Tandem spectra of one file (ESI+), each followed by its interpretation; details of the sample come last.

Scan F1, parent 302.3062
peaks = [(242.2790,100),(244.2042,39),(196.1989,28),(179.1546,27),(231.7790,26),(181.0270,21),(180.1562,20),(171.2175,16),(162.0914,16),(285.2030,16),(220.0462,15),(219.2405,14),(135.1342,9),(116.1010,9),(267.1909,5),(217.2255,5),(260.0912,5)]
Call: Ion formula C18H40NO2+; adduct and structure open. Some main peaks are unassigned, so the spectrum may be mixed. RT = 1855 s

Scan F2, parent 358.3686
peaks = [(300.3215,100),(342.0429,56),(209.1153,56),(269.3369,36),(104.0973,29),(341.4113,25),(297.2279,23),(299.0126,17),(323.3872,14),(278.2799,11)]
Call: Tentative composition C22H48NO2+. RT = 1828 s

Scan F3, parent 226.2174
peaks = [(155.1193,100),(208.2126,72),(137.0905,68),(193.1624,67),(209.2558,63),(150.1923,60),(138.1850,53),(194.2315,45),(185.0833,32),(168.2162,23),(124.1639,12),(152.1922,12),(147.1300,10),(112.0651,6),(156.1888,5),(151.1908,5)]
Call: Tentative composition C14H28NO+. This scan alone may not settle the call. Some main peaks are unassigned, so the spectrum may be mixed. RT = 1847 s

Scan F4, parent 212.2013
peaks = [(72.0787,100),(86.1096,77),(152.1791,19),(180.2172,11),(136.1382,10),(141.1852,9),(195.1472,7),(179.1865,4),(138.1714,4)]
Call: Tentative composition C13H26NO+. This scan alone may not settle the call. Some main peaks are unassigned, so the spectrum may be mixed. RT = 1826 s

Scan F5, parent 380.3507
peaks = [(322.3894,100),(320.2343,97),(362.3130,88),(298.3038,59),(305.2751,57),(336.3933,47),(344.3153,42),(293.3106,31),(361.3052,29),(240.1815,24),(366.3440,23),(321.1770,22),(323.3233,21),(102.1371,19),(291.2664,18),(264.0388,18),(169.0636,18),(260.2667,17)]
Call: Tentative composition C22H47NNaO2+. This ion alone may not settle the call. Some main peaks are unassigned, so the spectrum may be mixed. RT = 1841 s

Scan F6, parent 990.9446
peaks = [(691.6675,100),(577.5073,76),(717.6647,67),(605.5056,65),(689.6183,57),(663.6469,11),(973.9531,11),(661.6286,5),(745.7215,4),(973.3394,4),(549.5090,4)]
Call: Ion formula C63H124NO6+; adduct and structure open. RT = 1834 s

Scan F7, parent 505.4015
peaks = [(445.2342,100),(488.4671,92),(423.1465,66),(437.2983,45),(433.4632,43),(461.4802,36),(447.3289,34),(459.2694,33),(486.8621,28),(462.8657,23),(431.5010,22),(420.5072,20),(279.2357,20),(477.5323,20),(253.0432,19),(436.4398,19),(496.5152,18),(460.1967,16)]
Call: Tentative composition C30H53N2O4+. This scan alone may not settle the call. Some main peaks are unassigned, so the spectrum may be mixed. RT = 1853 s

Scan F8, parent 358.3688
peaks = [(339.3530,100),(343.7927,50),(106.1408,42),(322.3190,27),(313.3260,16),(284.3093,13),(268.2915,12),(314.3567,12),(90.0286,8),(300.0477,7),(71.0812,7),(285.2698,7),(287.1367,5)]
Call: Ion formula C22H48NO2+; adduct and structure open. RT = 1856 s

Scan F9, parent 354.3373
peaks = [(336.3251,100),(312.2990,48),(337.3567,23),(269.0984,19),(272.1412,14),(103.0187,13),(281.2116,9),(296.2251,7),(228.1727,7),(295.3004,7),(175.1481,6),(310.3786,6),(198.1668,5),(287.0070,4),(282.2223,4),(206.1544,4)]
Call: Tentative composition C22H44NO2+. RT = 1880 s

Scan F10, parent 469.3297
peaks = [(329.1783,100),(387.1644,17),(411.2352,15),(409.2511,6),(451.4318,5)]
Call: Tentative composition C28H46NaO4+. This scan alone may not settle the call. Some main peaks are unassigned, so the spectrum may be mixed. RT = 1879 s

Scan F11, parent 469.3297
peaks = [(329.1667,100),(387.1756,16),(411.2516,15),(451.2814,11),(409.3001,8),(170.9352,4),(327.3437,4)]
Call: Tentative composition C28H46NaO4+. This scan alone may not settle the call. Some main peaks are unassigned, so the spectrum may be mixed. RT = 1823 s

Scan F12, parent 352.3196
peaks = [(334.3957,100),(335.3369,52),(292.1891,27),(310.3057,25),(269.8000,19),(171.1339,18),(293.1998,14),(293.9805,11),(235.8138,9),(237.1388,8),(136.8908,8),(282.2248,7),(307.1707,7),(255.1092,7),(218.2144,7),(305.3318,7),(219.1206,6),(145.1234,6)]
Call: Tentative composition C20H43NNaO2+. This ion alone may not settle the call. Some main peaks are unassigned, so the spectrum may be mixed. RT = 1836 s

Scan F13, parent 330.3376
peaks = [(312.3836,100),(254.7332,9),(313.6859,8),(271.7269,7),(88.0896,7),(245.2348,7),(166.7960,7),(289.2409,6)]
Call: Tentative composition C20H44NO2+. Some main peaks are unassigned, so the spectrum may be mixed. RT = 1831 s

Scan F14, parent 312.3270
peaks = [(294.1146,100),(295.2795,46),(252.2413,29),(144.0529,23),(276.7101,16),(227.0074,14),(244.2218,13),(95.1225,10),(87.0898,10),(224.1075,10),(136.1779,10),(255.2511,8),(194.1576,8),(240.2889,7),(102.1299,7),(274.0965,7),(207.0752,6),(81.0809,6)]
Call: Tentative composition C20H42NO+. This scan alone may not settle the call. Some main peaks are unassigned, so the spectrum may be mixed. RT = 1864 s

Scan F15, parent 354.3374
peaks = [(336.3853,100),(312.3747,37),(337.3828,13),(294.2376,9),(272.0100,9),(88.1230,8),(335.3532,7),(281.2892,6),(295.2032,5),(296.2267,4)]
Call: Tentative composition C22H44NO2+. Some main peaks are unassigned, so the spectrum may be mixed. RT = 1824 s

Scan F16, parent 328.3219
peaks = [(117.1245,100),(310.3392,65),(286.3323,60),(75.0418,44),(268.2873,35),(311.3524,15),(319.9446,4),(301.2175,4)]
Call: Tentative composition C20H42NO2+. Some main peaks are unassigned, so the spectrum may be mixed. RT = 1829 s

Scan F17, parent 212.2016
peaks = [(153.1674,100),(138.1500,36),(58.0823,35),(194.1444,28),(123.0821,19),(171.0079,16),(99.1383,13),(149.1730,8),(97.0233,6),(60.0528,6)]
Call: Tentative composition C13H26NO+. This scan alone may not settle the call. Some main peaks are unassigned, so the spectrum may be mixed. RT = 1882 s

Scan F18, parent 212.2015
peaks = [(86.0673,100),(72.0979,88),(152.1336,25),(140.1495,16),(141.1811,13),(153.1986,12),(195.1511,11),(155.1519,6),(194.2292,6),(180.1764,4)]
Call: Tentative composition C13H26NO+. This scan alone may not settle the call. Some main peaks are unassigned, so the spectrum may be mixed. RT = 1854 s

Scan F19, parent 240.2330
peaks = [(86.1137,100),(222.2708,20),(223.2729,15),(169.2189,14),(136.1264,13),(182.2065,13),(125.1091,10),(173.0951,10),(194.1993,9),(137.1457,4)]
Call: Tentative composition C15H30NO+. This ion alone may not settle the call. Some main peaks are unassigned, so the spectrum may be mixed. RT = 1874 s

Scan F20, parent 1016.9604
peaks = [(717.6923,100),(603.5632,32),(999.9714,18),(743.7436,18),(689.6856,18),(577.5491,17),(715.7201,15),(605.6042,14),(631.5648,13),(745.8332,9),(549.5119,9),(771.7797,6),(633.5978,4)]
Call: Tentative composition C65H126NO6+. RT = 1830 s

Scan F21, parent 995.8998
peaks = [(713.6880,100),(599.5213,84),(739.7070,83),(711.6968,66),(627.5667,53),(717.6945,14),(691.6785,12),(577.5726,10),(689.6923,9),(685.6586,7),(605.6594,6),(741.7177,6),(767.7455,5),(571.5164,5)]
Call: Ion formula C63H120NaO6+; adduct and structure open. This scan alone may not settle the call. RT = 1837 s

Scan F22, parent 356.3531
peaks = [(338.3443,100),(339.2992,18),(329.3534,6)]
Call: Ion formula C22H46NO2+; adduct and structure open. RT = 1840 s

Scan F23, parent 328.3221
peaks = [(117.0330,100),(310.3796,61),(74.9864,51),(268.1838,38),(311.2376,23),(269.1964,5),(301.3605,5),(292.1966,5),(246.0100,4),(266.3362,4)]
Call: Tentative composition C20H42NO2+. Some main peaks are unassigned, so the spectrum may be mixed. RT = 1857 s

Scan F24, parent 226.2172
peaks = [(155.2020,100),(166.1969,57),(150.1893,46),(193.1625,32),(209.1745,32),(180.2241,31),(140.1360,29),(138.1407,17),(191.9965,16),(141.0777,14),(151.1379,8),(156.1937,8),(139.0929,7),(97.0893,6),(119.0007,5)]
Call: Tentative composition C14H28NO+. This scan alone may not settle the call. Some main peaks are unassigned, so the spectrum may be mixed. RT = 1884 s

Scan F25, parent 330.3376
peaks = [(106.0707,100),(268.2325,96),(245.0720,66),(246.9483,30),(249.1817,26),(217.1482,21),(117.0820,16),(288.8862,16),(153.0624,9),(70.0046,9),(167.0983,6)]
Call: Tentative composition C20H44NO2+. Some main peaks are unassigned, so the spectrum may be mixed. RT = 1877 s

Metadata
Source: Homo sapiens
Mass spectrometer: LTQ Orbitrap Velos
Material: cells
Strain: HEK293T
Time: 48 h
Study: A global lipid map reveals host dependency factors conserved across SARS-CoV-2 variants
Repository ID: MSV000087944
